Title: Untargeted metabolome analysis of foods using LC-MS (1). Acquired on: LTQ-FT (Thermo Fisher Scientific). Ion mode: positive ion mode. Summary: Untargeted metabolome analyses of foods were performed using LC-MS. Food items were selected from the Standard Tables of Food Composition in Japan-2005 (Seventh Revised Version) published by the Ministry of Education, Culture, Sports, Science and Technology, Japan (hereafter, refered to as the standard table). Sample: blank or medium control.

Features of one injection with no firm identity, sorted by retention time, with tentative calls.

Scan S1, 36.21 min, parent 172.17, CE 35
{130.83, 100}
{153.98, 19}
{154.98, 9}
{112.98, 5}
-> Best ion formula, uncertain: C10H22NO+. The spectrum may be mixed.

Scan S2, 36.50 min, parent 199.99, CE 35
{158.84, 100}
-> Likely inorganic or metal-containing ion. (p = 0.65)

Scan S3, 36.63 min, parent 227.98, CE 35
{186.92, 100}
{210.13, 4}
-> Likely inorganic or metal-containing ion. (p = 0.65) The spectrum may be mixed.

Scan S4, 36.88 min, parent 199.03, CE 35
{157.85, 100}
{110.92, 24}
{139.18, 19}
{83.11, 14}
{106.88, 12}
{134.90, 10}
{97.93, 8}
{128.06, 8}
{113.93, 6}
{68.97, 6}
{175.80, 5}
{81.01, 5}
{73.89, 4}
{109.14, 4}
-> Likely inorganic or metal-containing ion. (p = 0.65)

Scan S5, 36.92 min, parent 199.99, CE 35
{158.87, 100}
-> Likely inorganic or metal-containing ion. (p = 0.65)

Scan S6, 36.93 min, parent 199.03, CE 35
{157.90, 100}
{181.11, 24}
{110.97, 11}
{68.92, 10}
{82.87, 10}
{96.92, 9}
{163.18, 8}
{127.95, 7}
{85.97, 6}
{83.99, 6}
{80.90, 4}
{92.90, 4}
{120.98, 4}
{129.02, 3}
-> Likely inorganic or metal-containing ion. (p = 0.65)

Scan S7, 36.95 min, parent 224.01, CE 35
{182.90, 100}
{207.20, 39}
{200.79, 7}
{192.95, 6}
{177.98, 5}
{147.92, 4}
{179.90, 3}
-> Likely inorganic or metal-containing ion. (p = 0.65) The spectrum may be mixed.

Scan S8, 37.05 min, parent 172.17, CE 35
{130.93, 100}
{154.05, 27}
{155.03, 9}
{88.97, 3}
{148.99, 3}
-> Best ion formula, uncertain: C10H22NO+.

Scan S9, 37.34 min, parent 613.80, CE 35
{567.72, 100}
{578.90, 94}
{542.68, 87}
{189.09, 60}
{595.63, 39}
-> Likely inorganic or metal-containing ion. (p = 0.65)

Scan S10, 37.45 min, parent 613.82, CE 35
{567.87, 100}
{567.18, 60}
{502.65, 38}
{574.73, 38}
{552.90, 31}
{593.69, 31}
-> Likely inorganic or metal-containing ion. (p = 0.65) The spectrum may be mixed.

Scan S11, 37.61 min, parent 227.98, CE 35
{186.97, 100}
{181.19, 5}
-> Likely inorganic or metal-containing ion. (p = 0.65)

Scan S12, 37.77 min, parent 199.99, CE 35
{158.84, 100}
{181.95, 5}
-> Likely inorganic or metal-containing ion. (p = 0.65) The spectrum may be mixed.

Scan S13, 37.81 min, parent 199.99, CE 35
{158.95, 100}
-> Likely inorganic or metal-containing ion. (p = 0.65) The spectrum may be mixed.

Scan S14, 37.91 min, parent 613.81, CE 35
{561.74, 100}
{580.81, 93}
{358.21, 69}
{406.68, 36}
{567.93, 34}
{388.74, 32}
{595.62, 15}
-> Likely inorganic or metal-containing ion. (p = 0.65) The spectrum may be mixed.

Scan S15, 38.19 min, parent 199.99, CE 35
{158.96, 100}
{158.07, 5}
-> Likely inorganic or metal-containing ion. (p = 0.65)

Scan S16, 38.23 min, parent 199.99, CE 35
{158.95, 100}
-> Likely inorganic or metal-containing ion. (p = 0.65) The spectrum may be mixed.

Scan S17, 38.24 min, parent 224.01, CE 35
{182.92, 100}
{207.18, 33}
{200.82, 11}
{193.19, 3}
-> Likely inorganic or metal-containing ion. (p = 0.65) The spectrum may be mixed.

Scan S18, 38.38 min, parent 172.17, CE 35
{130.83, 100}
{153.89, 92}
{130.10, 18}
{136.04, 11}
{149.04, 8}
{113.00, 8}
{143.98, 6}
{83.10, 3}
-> Best ion formula, uncertain: C10H22NO+.

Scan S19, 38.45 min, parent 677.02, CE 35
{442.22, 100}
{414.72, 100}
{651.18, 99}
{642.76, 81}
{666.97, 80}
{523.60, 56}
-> Likely inorganic or metal-containing ion. (p = 0.65)

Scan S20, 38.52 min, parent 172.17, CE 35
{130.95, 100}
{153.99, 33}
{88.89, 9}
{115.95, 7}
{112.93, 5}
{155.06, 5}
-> Best ion formula, uncertain: C10H22NO+.

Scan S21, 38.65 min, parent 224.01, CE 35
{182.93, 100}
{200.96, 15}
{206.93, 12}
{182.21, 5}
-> Likely inorganic or metal-containing ion. (p = 0.65)

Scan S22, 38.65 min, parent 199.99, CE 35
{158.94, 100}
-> Likely inorganic or metal-containing ion. (p = 0.65) The spectrum may be mixed.

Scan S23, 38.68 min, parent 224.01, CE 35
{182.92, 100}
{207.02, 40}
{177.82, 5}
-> Likely inorganic or metal-containing ion. (p = 0.65) The spectrum may be mixed.

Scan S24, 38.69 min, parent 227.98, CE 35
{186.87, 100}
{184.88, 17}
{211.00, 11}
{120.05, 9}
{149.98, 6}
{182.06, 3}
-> Likely inorganic or metal-containing ion. (p = 0.65)

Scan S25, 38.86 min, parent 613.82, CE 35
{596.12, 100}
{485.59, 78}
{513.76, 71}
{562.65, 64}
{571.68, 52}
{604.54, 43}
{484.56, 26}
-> Likely inorganic or metal-containing ion. (p = 0.65) The spectrum may be mixed.

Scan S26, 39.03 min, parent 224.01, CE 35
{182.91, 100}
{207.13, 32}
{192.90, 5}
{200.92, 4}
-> Likely inorganic or metal-containing ion. (p = 0.65)

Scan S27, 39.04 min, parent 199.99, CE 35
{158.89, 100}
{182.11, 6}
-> Likely inorganic or metal-containing ion. (p = 0.65) The spectrum may be mixed.

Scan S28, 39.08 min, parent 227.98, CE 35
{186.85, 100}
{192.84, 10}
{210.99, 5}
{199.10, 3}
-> Likely inorganic or metal-containing ion. A better scan would help confirm this. (p = 0.78)

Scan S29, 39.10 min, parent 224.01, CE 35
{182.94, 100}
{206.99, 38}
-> Likely inorganic or metal-containing ion. (p = 0.65) The spectrum may be mixed.
